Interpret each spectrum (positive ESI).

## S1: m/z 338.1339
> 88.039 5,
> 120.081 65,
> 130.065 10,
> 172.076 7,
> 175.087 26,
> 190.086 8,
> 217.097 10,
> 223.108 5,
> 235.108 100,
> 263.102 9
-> Likely Asp-Phe-Gly, NC(CC(=O)O)C(=O)NC(Cc1ccccc1)C(=O)NCC(=O)O or a close isomer (C15H19N3O6, [M+H]+). (p = 0.75). Elutes at 64 s.
Structure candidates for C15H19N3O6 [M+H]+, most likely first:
Asp-Phe-Gly, NC(CC(=O)O)C(=O)NC(Cc1ccccc1)C(=O)NCC(=O)O (0.75)
something else (0.25)
Peaks:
263.102 C13H15N2O4+ (C2H5NO2 lost)
235.108 C12H15N2O3+
223.108 C11H15N2O3+
217.097 C12H13N2O2+
190.086 C11H12NO2+
175.087 C10H11N2O+
172.076 C11H10NO+
130.065 C9H8N+
120.081 C8H10N+
88.039 C3H6NO2+

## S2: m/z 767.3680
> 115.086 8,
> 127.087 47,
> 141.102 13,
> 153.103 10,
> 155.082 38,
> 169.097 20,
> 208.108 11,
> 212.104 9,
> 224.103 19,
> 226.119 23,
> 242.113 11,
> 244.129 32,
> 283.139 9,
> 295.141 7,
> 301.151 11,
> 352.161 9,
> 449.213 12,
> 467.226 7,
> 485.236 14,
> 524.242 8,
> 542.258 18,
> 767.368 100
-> C32H51N10O12+; most likely C32H50N10O12 as [M+H]+. No structure assigned. (p = 0.71). Elutes at 72 s.
Structure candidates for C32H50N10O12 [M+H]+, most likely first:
CC(NC(=O)C1CCCN1C(=O)CN)C(=O)NCC(=O)N1CCCC1C(=O)NC(CO)C(=O)NCC(=O)N1CCCC1C(=O)NC(C)C(=O)NCC(=O)O (in silico) (0.12)
something else (0.88)
Peaks:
767.368 precursor
244.129 C10H18N3O4+
242.113 C10H16N3O4+
226.119 C10H16N3O3+
224.103 C10H14N3O3+
212.104 C9H14N3O3+
208.108 C10H14N3O2+
169.097 C8H13N2O2+
155.082 C7H11N2O2+
153.103 C8H13N2O+
141.102 C7H13N2O+
127.087 C6H11N2O+
115.086 C5H11N2O+

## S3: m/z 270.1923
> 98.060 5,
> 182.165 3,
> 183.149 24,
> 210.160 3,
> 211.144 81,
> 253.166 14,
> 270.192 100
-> [M+H]+ of C12H23N5O2; a weak lead is cyclo(L-Leu-Arg), CC(C)CC1NC(=O)C(CCCNC(=N)N)NC1=O or something close to it. Likely class: Carboxylic acids and derivatives. (p = 0.51). Elutes at 57 s.
Structure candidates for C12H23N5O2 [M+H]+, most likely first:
cyclo(L-Leu-Arg), CC(C)CC1NC(=O)C(CCCNC(=N)N)NC1=O (0.36)
CCC(C)C1NC(=O)C(CCCNC(=N)N)NC1=O (in silico) (0.08)
something else (0.56)
Peaks:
270.192 precursor
253.166 C12H21N4O2+ (NH3 lost)
211.144 C11H19N2O2+ (CH5N3 lost)
183.149 C10H19N2O+ (C2H5N3O lost)
98.060 C5H8NO+

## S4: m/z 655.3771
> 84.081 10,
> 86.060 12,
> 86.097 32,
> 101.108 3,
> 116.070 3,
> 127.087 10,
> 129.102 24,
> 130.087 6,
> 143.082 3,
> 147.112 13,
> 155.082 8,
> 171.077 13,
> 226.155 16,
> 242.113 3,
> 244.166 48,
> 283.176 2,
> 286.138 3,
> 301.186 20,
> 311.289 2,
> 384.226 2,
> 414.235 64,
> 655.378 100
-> C29H51N8O9+; most likely C29H50N8O9 as [M+H]+. No structure assigned. (p = 0.83). Elutes at 70 s.
Peaks:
655.378 precursor
414.235 C18H32N5O6+
301.186 C13H25N4O4+
244.166 C11H22N3O3+
242.113 C10H16N3O4+
226.155 C11H20N3O2+
171.077 C7H11N2O3+
155.082 C7H11N2O2+
147.112 C6H15N2O2+
143.082 C6H11N2O2+
130.087 C6H12NO2+
129.102 C6H13N2O+
127.087 C6H11N2O+
116.070 C5H10NO2+
101.108 C5H13N2+
86.097 C5H12N+
86.060 C4H8NO+
84.081 C5H10N+

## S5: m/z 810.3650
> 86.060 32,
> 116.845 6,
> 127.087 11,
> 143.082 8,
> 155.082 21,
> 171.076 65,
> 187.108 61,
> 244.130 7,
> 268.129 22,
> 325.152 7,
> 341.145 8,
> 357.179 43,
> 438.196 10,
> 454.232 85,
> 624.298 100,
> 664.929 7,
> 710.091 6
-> C34H52N9O14+; most likely C34H51N9O14 as [M+H]+. No structure assigned. (p = 0.75). Elutes at 74 s.
Structure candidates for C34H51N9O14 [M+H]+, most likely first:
CC(NC(=O)C1CCCN1C(=O)CNC(=O)C1CC(O)CN1C(=O)C1CCCN1C(=O)CNC(=O)C1CC(O)CN1C(=O)C(CCC(=O)O)NC(=O)CN)C(=O)O (in silico) (0.14)
something else (0.86)
Peaks:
244.130 C11H14N7+
187.108 C8H15N2O3+
171.076 C7H11N2O3+
155.082 C7H11N2O2+
143.082 C6H11N2O2+
127.087 C6H11N2O+
86.060 C4H8NO+

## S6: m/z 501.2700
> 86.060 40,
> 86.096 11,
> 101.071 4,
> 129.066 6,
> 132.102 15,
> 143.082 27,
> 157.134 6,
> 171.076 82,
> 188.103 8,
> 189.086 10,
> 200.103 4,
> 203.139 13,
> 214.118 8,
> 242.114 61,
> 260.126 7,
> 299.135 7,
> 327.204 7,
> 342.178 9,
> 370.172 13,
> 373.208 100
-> Small ions: 171.076 C7H11N2O3+, 157.134 C8H17N2O+, 143.082 C6H11N2O2+, 132.102 C6H14NO2+, 129.066 C5H9N2O2+, 86.096 C5H12N+, 86.060 C4H8NO+. No formula scored well. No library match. Elutes at 81 s.

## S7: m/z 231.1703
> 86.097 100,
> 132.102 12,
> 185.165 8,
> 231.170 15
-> [M+H]+ of C11H22N2O3; a weak lead is H-Ile-Val-OH, CCC(C)C(N)C(=O)NC(C(=O)O)C(C)C or something close to it. Likely class: Carboxylic acids and derivatives. (p = 0.51). Elutes at 57 s.
Structure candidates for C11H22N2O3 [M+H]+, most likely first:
H-Ile-Val-OH, CCC(C)C(N)C(=O)NC(C(=O)O)C(C)C (0.51)
Leucylvaline, CC(C)CC(N)C(=O)NC(C(=O)O)C(C)C (0.06)
something else (0.43)
Peaks:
231.170 precursor
185.165 C10H21N2O+ (CH2O2 lost)
132.102 C6H14NO2+ (C5H9NO lost)
86.097 C5H12N+

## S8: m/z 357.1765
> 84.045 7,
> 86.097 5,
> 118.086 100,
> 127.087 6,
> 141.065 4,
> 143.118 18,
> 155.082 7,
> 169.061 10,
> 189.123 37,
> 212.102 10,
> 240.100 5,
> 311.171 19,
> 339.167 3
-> C15H25N4O6+; most likely C15H24N4O6 as [M+H]+. No structure assigned. (p = 0.80). Elutes at 65 s.
Structure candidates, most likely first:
CC(NC(=O)CNC(=O)C1CCC(=O)N1)C(=O)NC(C(=O)O)C(C)C as [M+H]+ (in silico) (0.15)
CC(NC(=O)CNC(=O)C(N)CCC(=O)O)C(=O)NC(C(=O)O)C(C)C as [M+H-H2O]+ (in silico) (0.03)
something else (0.82)
Peaks:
311.171 C14H23N4O4+ (CH2O2 lost)
212.102 C9H14N3O3+
189.123 C8H17N2O3+
169.061 C7H9N2O3+
155.082 C7H11N2O2+
143.118 C7H15N2O+
127.087 C6H11N2O+
118.086 C5H12NO2+
86.097 C5H12N+
84.045 C4H6NO+

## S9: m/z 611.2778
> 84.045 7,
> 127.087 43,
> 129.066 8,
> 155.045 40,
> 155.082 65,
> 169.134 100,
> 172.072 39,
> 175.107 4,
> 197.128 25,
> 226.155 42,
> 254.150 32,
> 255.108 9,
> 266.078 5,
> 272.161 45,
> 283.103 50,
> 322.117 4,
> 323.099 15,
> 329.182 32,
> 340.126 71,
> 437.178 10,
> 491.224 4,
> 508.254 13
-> C25H39N8O10+; most likely C25H38N8O10 as [M+H]+. No structure assigned. (p = 0.80). Elutes at 66 s.
Peaks:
437.178 C18H25N6O7+
340.126 C13H18N5O6+
254.150 C12H20N3O3+
226.155 C11H20N3O2+
197.128 C10H17N2O2+
175.107 C7H15N2O3+
172.072 C6H10N3O3+
169.134 C9H17N2O+
155.082 C7H11N2O2+
155.045 C6H7N2O3+
129.066 C5H9N2O2+
127.087 C6H11N2O+
84.045 C4H6NO+

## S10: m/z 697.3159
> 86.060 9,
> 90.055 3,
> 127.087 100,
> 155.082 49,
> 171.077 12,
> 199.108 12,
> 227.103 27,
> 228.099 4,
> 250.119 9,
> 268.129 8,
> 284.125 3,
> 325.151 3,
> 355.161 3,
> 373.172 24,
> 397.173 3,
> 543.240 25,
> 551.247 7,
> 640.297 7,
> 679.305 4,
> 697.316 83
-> Best ion formula, uncertain: C29H45N8O12+. (p = 0.66). Elutes at 55 s.
Structure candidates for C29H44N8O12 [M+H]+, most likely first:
CC(NC(=O)CNC(=O)C(CCC(=O)O)NC(=O)C1CCCN1C(=O)CNC(=O)C1CC(O)CN1C(=O)C1CCCN1C(=O)CN)C(=O)O (in silico) (0.10)
something else (0.90)
Peaks:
697.316 precursor
640.297 C27H42N7O11+ (C2H3NO lost)
543.240 C22H35N6O10+
268.129 C12H18N3O4+
250.119 C12H16N3O3+
199.108 C9H15N2O3+
171.077 C7H11N2O3+
155.082 C7H11N2O2+
127.087 C6H11N2O+
86.060 C4H8NO+

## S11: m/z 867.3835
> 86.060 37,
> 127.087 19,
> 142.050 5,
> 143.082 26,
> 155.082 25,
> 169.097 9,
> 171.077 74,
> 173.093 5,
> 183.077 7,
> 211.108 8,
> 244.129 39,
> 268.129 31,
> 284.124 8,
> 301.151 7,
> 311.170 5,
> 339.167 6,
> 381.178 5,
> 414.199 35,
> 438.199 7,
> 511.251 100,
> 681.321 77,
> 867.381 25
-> Best ion formula, uncertain: C36H55N10O15+. (p = 0.54). Elutes at 63 s.
Peaks:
867.381 precursor
268.129 C12H18N3O4+
244.129 C10H18N3O4+
211.108 C10H15N2O3+
183.077 C8H11N2O3+
173.093 C7H13N2O3+
171.077 C7H11N2O3+
169.097 C8H13N2O2+
155.082 C7H11N2O2+
143.082 C6H11N2O2+
142.050 C6H8NO3+
127.087 C6H11N2O+
86.060 C4H8NO+

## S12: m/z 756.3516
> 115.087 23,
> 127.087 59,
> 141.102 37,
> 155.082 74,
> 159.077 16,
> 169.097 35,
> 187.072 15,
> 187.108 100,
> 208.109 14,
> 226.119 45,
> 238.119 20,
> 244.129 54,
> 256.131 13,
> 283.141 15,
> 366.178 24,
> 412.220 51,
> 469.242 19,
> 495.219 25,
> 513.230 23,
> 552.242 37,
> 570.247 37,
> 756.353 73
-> Best ion formula, uncertain: C31H50N9O13+. (p = 0.56). Elutes at 77 s.
Peaks:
756.353 precursor
256.131 C12H14N7+
238.119 C11H16N3O3+
226.119 C10H16N3O3+
208.109 C10H14N3O2+
187.108 C8H15N2O3+
169.097 C8H13N2O2+
159.077 C6H11N2O3+
155.082 C7H11N2O2+
141.102 C7H13N2O+
127.087 C6H11N2O+
115.087 C5H11N2O+

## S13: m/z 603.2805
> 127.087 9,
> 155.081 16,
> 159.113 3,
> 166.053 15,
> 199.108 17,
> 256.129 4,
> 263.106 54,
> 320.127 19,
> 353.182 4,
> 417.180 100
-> C25H43N6O9S+; most likely C25H42N6O9S as [M+H]+. No structure assigned. (p = 0.75). Elutes at 65 s.
Peaks:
417.180 C17H29N4O6S+
199.108 C9H15N2O3+
166.053 C5H12NO3S+
155.081 C7H11N2O2+
127.087 C6H11N2O+

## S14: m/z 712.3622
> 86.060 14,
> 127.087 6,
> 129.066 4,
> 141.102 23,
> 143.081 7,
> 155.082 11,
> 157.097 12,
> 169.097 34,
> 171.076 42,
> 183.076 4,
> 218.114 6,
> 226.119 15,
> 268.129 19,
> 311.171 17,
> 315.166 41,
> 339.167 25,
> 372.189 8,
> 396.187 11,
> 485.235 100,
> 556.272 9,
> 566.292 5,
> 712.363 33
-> Small ions: 171.076 C7H11N2O3+, 169.097 C8H13N2O2+, 157.097 C7H13N2O2+, 155.082 C7H11N2O2+, 143.081 C6H11N2O2+, 141.102 C7H13N2O+, 127.087 C6H11N2O+, 86.060 C4H8NO+. No formula scored well. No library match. Elutes at 79 s.

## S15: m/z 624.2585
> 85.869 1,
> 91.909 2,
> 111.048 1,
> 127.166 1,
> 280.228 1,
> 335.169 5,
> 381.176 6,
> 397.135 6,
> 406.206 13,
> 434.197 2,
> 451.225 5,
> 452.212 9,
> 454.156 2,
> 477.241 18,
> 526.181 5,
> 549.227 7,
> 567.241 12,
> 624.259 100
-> Best ion formula, uncertain: C24H39N7NaO11+. (p = 0.64). Elutes at 79 s.
Peaks:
624.259 precursor
549.227 C22H34N6NaO9+ (C2H5NO2 lost)
434.197 C13H29N7NaO8+
280.228 C17H30NO2+

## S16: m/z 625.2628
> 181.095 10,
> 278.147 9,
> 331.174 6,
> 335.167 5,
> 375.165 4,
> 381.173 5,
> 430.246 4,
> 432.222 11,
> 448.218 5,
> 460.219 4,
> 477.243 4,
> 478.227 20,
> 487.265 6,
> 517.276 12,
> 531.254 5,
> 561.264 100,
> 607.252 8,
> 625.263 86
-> Best ion formula, uncertain: C25H42N6NaO9S+. This ion alone may not settle the call. (p = 0.83). Elutes at 67 s.
Peaks:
625.263 precursor
607.252 C25H40N6NaO8S+ (H2O lost)
561.264 C24H38N6NaO8+ (CH4OS lost)
181.095 C7H14N2NaO2+

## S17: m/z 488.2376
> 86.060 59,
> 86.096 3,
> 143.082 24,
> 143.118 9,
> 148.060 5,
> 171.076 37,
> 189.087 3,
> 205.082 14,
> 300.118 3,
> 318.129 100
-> [M+H]+ of C20H33N5O9; a weak lead is CC(C)CC(NC(=O)CN)C(=O)N1CC(O)CC1C(=O)NCC(=O)NC(CCC(=O)O)C(=O)O or something close to it. Likely class: Carboxylic acids and derivatives. (p = 0.52). Elutes at 68 s.
Structure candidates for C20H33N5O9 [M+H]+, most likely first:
CC(C)CC(NC(=O)CN)C(=O)N1CC(O)CC1C(=O)NCC(=O)NC(CCC(=O)O)C(=O)O (0.41)
CCC(C)C(NC(=O)CN)C(=O)N1CC(O)CC1C(=O)NCC(=O)NC(CCC(=O)O)C(=O)O (in silico) (0.04)
something else (0.55)
Peaks:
318.129 C12H20N3O7+
205.082 C7H13N2O5+
171.076 C7H11N2O3+
148.060 C5H10NO4+
143.118 C7H15N2O+
143.082 C6H11N2O2+
86.060 C4H8NO+

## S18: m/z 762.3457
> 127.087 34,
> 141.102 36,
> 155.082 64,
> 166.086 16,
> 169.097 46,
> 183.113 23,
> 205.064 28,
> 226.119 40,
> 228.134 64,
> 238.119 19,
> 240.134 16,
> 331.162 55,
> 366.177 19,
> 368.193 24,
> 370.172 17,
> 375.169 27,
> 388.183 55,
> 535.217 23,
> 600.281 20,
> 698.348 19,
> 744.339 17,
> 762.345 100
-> Best ion formula, uncertain: C30H52N9O12S+. (p = 0.63). Elutes at 81 s.
Peaks:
762.345 precursor
155.082 C7H11N2O2+
141.102 C7H13N2O+
127.087 C6H11N2O+

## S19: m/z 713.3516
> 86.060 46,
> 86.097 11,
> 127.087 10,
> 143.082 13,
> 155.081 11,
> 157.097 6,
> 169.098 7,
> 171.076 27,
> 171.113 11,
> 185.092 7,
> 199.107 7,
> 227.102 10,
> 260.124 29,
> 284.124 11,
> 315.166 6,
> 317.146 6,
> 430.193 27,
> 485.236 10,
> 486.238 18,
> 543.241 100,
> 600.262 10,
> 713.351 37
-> Small ions: 171.113 C8H15N2O2+, 171.076 C7H11N2O3+, 157.097 C7H13N2O2+, 143.082 C6H11N2O2+, 127.087 C6H11N2O+, 86.097 C5H12N+, 86.060 C4H8NO+. No formula scored well. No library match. Elutes at 82 s.

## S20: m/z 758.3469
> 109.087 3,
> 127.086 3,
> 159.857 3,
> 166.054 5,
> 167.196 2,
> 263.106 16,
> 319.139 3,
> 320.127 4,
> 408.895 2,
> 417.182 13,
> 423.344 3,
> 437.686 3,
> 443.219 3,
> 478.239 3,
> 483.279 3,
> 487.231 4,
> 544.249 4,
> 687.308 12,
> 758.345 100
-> Best ion formula, uncertain: C32H49N9NaO11+. A better scan would help confirm this. (p = 0.76). Elutes at 81 s.
Peaks:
758.345 precursor
127.086 C6H11N2O+

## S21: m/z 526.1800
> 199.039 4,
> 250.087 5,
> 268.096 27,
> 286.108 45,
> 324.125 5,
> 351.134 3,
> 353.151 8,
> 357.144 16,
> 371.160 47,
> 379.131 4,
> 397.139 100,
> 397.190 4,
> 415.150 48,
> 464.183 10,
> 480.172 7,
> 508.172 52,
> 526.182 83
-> Ranked ion formulas (unconfirmed): C26H28N3O9+, score 0.12. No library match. Elutes at 76 s.

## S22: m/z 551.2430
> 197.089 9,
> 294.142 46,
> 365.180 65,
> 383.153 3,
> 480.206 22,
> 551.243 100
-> Best ion formula, uncertain: C22H36N6NaO9+. (p = 0.52). Elutes at 64 s.
Peaks:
551.243 precursor
480.206 C19H31N5NaO8+ (C3H5NO lost)
197.089 C7H14N2NaO3+

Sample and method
Mass spectrometer: Q Exactive
Preparation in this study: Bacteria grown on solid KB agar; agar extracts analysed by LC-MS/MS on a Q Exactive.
This injection: run type: medium control; medium: KB agar
Project: Pseud Bac interaction
Keywords: Bacterial interactions
